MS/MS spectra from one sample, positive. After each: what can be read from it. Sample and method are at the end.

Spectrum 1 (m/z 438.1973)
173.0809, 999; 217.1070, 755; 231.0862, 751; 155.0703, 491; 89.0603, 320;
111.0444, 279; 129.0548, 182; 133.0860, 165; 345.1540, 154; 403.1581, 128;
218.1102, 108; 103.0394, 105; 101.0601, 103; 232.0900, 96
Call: Low-mass fragments fit 129.0548 C6H9O3+, 111.0444 C6H7O2+, 103.0394 C4H7O3+, 101.0601 C5H9O2+, 89.0603 C4H9O2+. Commonly read as 89.0603 (polyethylene glycol unit), though other structures fit. RT = 191 s

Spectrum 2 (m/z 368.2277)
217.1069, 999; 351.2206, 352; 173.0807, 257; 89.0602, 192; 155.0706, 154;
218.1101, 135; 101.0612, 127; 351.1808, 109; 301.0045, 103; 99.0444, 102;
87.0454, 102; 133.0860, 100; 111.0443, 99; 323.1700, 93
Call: Tentative composition C16H34NO8+. Another ion of the same compound would help confirm this. RT = 138 s

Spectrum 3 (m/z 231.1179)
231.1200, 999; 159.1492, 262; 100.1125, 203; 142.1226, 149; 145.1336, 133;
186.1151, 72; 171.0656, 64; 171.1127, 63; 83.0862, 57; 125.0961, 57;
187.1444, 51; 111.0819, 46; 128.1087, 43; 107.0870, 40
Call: Low-mass fragments fit 100.1125 C6H14N+, 83.0862 C6H11+. RT = 73 s

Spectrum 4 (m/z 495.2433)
155.0702, 999 C8H11O3+; 261.1330, 730 C12H21O6+; 173.0809, 528 C8H13O4+; 89.0602, 466 C4H9O2+; 217.1067, 340 C10H17O5+;
389.1803, 288 C18H29O9+; 133.0860, 257; 111.0443, 194 C6H7O2+; 137.0598, 155 C8H9O2+; 262.1367, 137;
177.1122, 110 C8H17O4+; 87.0445, 95 C4H7O2+; 156.0736, 85; 184.0734, 79
Call: Tentative composition C22H39O12+. Another ion of the same compound would help confirm this. (p = 0.73). RT = 193 s

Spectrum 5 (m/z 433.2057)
155.0703, 999 C8H11O3+; 173.0809, 317 C8H13O4+; 433.2002, 196; 111.0444, 169 C6H7O2+; 217.1068, 151 C10H17O5+;
156.0738, 105; 83.0497, 95 C5H7O+; 127.0755, 69 C7H11O2+; 167.0702, 68 C9H11O3+; 389.1807, 64 C18H29O9+ (C2H4O lost);
89.0602, 62 C4H9O2+; 129.0547, 60 C6H9O3+; 99.0445, 57 C5H7O2+; 181.0492, 48 C9H9O4+
Call: [M+H]+ of C20H32O10; best candidate, uncertain: 1,4,7,14,17,20-hexaoxacyclohexacosane-8,13,21,26-tetrone, O=C1CCCCC(=O)OCCOCCOC(=O)CCCCC(=O)OCCOCCO1. Class: Carboxylic acids and derivatives. (p = 0.64). RT = 185 s.
Structure candidates for C20H32O10 [M+H]+, most likely first: 1,4,7,14,17,20-hexaoxacyclohexacosane-8,13,21,26-tetrone, O=C1CCCCC(=O)OCCOCCOC(=O)CCCCC(=O)OCCOCCO1, p=64%; other, p=36%

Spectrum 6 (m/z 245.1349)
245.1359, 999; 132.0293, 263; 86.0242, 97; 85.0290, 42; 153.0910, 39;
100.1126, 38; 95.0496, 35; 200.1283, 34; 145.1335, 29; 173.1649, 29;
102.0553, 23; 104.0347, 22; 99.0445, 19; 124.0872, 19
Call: Unassigned. RT = 105 s

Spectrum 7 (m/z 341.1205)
341.1203, 999 C14H22NaO8+ precursor; 181.0493, 710 C9H9O4+; 169.0470, 214 C6H10NaO4+; 173.0808, 97 C8H13O4+; 195.0626, 92 C8H12NaO4+;
325.0915, 55 C13H18NaO8+ (CH4 lost); 155.0701, 48 C8H11O3+; 251.1694, 47; 81.0340, 40 C5H5O+; 199.0601, 35 C9H11O5+;
140.0466, 35; 109.0288, 29 C6H5O2+; 85.0288, 21; 170.0501, 18
Call: Tentative composition C14H22NaO8+. (p = 0.65). RT = 176 s

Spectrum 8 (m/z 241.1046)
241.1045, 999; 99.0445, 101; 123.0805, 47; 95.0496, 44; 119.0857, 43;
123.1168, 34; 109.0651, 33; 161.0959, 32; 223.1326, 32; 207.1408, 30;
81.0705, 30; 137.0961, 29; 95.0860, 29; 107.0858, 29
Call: Low-mass fragments fit 99.0445 C5H7O2+, 95.0860 C7H11+, 81.0705 C6H9+. RT = 137 s

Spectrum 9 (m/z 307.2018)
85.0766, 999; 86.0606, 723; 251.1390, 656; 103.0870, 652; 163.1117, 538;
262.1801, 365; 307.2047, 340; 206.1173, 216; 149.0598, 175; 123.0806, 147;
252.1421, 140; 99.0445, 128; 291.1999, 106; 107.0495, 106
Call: Neutral losses: CH3NO to 262.1801, C4H8 to 251.1390. Tentative formulas, best first: C17H27N2O3+, score 0.63. The first would be C17H26N2O3 as [M+H]+. Assuming C17H27N2O3+: fragment formulas: 262.1801 C16H24NO2+, 251.1390 C13H19N2O3+, 206.1173 C12H16NO2+, 163.1117 C11H15O+, 149.0598 C9H9O2+, 123.0806 C8H11O+, 107.0495 C7H7O+, 103.0870 C4H11N2O+, 99.0445 C5H7O2+, 86.0606 C4H8NO+, 85.0766 C4H9N2+. RT = 205 s

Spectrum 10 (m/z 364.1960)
201.1121, 999 C10H17O4+; 193.0497, 775 C10H9O4+; 129.0547, 552 C6H9O3+; 111.0444, 500 C6H7O2+; 147.0654, 458 C6H11O4+;
167.0700, 413 C9H11O3+; 347.2375, 404; 155.0704, 334 C8H11O3+; 101.0602, 277 C5H9O2+; 99.0444, 263 C5H7O2+;
169.0975, 239; 347.1895, 237; 149.0234, 218 C8H5O3+; 131.1068, 216 C7H15O2+
Call: Tentative composition C16H30NO8+. (p = 0.62). RT = 209 s

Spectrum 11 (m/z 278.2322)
86.0970, 999 C5H12N+; 278.2322, 533 C14H32NO4+ precursor; 149.0234, 96; 136.0618, 81; 87.1004, 59;
260.1497, 36; 99.0445, 34; 97.0651, 31; 95.0859, 30; 144.1386, 29;
144.0656, 27; 109.0653, 25; 103.0394, 22; 158.9965, 22
Call: Tentative composition C14H32NO4+. (p = 0.68). RT = 121 s

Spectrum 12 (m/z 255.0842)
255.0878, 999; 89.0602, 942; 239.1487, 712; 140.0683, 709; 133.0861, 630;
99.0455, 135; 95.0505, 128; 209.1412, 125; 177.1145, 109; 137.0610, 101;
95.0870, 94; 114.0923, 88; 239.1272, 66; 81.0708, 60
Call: Low-mass fragments fit 89.0602 C4H9O2+, 81.0708 C6H9+. Commonly read as 89.0602 (polyethylene glycol unit), though other structures fit. RT = 72 s

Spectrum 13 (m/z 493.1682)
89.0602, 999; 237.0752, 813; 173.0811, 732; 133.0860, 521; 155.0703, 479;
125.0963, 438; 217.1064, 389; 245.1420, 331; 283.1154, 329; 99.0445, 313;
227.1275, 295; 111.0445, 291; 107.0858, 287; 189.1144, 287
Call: Low-mass fragments fit 125.0963 C8H13O+, 111.0445 C6H7O2+, 107.0858 C8H11+, 99.0445 C5H7O2+, 89.0602 C4H9O2+. Commonly read as 89.0602 (polyethylene glycol unit), though other structures fit. Tentative formulas, best first: C19H29N2O13+, score 0.12. RT = 211 s

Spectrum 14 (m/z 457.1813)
373.1393, 999 C19H21N2O6+ (CH8O4 lost); 96.0449, 539 C5H6NO+; 374.1427, 300; 200.0705, 296 C12H10NO2+; 120.0810, 245 C8H10N+;
258.1126, 226 C15H16NO3+; 421.1602, 181 C20H25N2O8+ (2 H2O lost); 313.1178, 147 C17H17N2O4+; 355.1288, 139 C19H19N2O5+; 260.0916, 136 C14H14NO4+;
180.1018, 133 C10H14NO2+; 403.1499, 116 C20H23N2O7+ (3 H2O lost); 208.0286, 102; 295.1114, 91
Call: C20H29N2O10+; most likely C20H28N2O10 as [M+H]+. No structure assigned. Class: Carboxylic acids and derivatives. This scan alone may not settle the call. (p = 0.84). RT = 126 s.
Structure candidates for C20H28N2O10 [M+H]+, most likely first: COC(=O)C(Cc1ccccc1)NC(=O)C(CC(=O)O)NCC(=O)C(O)C(O)C(O)CO (in silico), p=14%; COC(=O)C(Cc1ccccc1)NC(=O)C(N)CC(=O)OC(C=O)C(O)C(O)C(O)CO, p=4%; COC(=O)C(Cc1ccccc1)NC(=O)C(N)CC(=O)OCC(=O)C(O)C(O)C(O)CO, p=3%; other, p=79%

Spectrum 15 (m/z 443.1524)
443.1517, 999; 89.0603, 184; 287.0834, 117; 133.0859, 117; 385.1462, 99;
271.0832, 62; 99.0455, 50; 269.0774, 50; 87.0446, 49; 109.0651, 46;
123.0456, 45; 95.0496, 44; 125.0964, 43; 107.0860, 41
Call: Low-mass fragments fit 125.0964 C8H13O+, 109.0651 C7H9O+, 107.0860 C8H11+, 95.0496 C6H7O+, 89.0603 C4H9O2+, 87.0446 C4H7O2+. Commonly read as 89.0603 (polyethylene glycol unit), though other structures fit. RT = 191 s

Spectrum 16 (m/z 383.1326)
193.0495, 999 C10H9O4+; 237.0756, 376 C12H13O5+; 149.0233, 200 C8H5O3+; 194.0528, 142; 365.1229, 115 C18H21O8+ (H2O lost);
173.0809, 114 C8H13O4+; 155.0702, 93 C8H11O3+; 99.0444, 86 C5H7O2+; 238.0787, 59; 255.0867, 54 C12H15O6+;
89.0602, 50 C4H9O2+; 111.0443, 35; 107.0858, 35; 123.0807, 30
Call: C18H23O9+; most likely C18H22O9 as [M+H]+. No structure assigned. (p = 0.84). RT = 207 s

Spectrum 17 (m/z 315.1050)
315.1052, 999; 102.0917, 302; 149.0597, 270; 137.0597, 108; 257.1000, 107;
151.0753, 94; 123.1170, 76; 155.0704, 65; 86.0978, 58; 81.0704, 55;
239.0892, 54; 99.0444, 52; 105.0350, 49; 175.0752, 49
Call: Low-mass fragments fit 102.0917 C5H12NO+, 99.0444 C5H7O2+, 81.0704 C6H9+. RT = 135 s

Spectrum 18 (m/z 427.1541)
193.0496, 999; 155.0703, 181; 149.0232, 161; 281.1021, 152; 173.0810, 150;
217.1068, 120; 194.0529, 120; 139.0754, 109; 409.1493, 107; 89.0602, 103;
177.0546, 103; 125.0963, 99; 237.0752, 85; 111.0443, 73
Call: Low-mass fragments fit 125.0963 C8H13O+, 111.0443 C6H7O2+, 89.0602 C4H9O2+. Tentative formulas, best first: C19H27N2O7S+, score 0.13. RT = 211 s

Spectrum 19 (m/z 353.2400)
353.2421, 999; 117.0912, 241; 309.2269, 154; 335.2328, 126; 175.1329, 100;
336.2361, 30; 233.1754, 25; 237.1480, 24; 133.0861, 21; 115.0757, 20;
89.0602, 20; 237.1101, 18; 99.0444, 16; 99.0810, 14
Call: Low-mass fragments fit 117.0912 C6H13O2+, 115.0757 C6H11O2+, 99.0810 C6H11O+, 99.0444 C5H7O2+, 89.0602 C4H9O2+. RT = 173 s

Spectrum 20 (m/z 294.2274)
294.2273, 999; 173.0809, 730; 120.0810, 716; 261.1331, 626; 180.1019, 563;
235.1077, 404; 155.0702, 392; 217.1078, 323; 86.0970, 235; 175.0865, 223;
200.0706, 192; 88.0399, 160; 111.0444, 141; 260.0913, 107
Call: Tentative composition C14H32NO5+. Another ion of the same compound would help confirm this. Much of the strong signal is not assigned to this ion. RT = 126 s

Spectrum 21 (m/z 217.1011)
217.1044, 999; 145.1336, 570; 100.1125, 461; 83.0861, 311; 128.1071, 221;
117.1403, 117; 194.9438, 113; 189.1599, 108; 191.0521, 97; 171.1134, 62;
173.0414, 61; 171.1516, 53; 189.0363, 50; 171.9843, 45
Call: Low-mass fragments fit 100.1125 C6H14N+, 83.0861 C6H11+. Tentative formulas, best first: C9H17N2O2S+, score 0.20. RT = 55 s

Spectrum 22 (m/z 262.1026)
244.0928, 999 C9H14N3O5+ (H2O lost); 113.0349, 556 C4H5N2O2+; 158.0813, 493 C7H12NO3+; 129.1040, 270; 200.0668, 269 C7H10N3O4+ (C2H6O2 lost);
102.0554, 215 C4H8NO2+; 205.0158, 212; 182.0559, 172 C7H8N3O3+ (C2H8O3 lost); 202.1078, 157; 245.0970, 141;
116.0710, 141 C5H10NO2+; 86.0979, 130; 202.1465, 126; 87.0455, 111
Call: C9H16N3O6+; most likely C9H15N3O6 as [M+H]+. No structure assigned. (p = 0.75). RT = 33 s

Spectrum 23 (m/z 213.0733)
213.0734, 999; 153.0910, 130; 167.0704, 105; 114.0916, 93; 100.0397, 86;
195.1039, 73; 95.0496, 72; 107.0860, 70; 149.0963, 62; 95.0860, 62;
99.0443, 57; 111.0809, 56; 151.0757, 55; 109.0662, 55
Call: Tentative composition C8H14NaO5+. Another ion of the same compound would help confirm this. RT = 91 s

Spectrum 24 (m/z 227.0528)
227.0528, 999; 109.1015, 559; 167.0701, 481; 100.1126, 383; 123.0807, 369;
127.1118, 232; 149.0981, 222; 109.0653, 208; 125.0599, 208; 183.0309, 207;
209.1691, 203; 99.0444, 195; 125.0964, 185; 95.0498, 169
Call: Low-mass fragments fit 125.0599 C7H9O2+, 99.0444 C5H7O2+, 95.0498 C6H7O+. RT = 102 s

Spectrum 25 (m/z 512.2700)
155.0702, 999 C8H11O3+; 217.1069, 560 C10H17O5+; 173.0809, 545 C8H13O4+; 261.1330, 449 C12H21O6+; 389.1802, 302;
477.2327, 228 C22H37O11+ (H2O + NH3 lost); 433.2064, 204 C20H33O10+ (C2H9NO2 lost); 111.0443, 183 C6H7O2+; 156.0735, 102; 390.1837, 79;
262.1366, 70; 478.2361, 64; 89.0602, 63 C4H9O2+; 218.1104, 62
Call: Tentative composition C22H42NO12+. (p = 0.55). RT = 190 s.
Structure candidates for C22H38O12 [M+NH4]+, most likely first: O=C(CCCCC(=O)OCCOC(=O)CCCCC(=O)OCCOCCO)OCCOCCO (in silico), p=15%; other, p=85%

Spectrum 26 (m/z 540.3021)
89.0603, 999 C4H9O2+; 181.0495, 979 C9H9O4+; 261.1332, 768 C12H21O6+; 155.0702, 758 C8H11O3+; 217.1104, 752 C13H15NO2+•;
409.0916, 591; 173.0811, 566 C8H13O4+; 133.0861, 513; 137.0598, 510 C8H9O2+; 343.1549, 490;
433.2058, 456; 109.0664, 413; 540.3046, 384 C24H46NO12+ precursor; 325.1491, 377 C13H25O9+
Call: Tentative composition C24H46NO12+. (p = 0.53). RT = 190 s

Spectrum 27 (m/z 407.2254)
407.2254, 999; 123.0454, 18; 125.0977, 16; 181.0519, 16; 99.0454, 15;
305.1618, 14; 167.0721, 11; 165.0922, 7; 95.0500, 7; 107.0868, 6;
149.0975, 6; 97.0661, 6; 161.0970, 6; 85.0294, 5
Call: Tentative composition C17H36NaO9+. Another ion of the same compound would help confirm this. RT = 134 s

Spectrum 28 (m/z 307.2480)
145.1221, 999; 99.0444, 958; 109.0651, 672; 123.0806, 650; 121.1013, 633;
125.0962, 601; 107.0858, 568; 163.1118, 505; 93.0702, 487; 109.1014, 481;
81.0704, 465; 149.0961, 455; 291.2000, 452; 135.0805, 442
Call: Tentative formulas, best first: C16H35O5+, score 0.74. The first would be C16H34O5 as [M+H]+. Assuming C16H35O5+: fragments: 163.1118 C11H15O+, 149.0961 C10H13O+, 145.1221 C8H17O2+, 135.0805 C9H11O+, 125.0962 C8H13O+, 123.0806 C8H11O+, 121.1013 C9H13+, 109.1014 C8H13+, 109.0651 C7H9O+, 107.0858 C8H11+, 99.0444 C5H7O2+, 93.0702 C7H9+, 81.0704 C6H9+. RT = 189 s

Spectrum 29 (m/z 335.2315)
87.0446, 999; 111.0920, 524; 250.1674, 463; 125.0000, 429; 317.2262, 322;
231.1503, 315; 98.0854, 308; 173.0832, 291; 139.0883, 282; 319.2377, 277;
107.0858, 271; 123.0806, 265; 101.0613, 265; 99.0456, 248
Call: Low-mass fragments fit 123.0806 C8H11O+, 111.0920 C6H11N2+, 107.0858 C8H11+, 87.0446 C4H7O2+. Tentative formulas, best first: C19H31N2O3+, score 0.09. RT = 195 s

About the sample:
Listed for the study as a whole: Homo sapiens, environmental samples
MS platform: Orbitrap (Q-Exactive)
Study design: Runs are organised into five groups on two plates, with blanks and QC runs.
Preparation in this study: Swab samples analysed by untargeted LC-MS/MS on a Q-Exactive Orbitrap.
Material: swab
MassIVE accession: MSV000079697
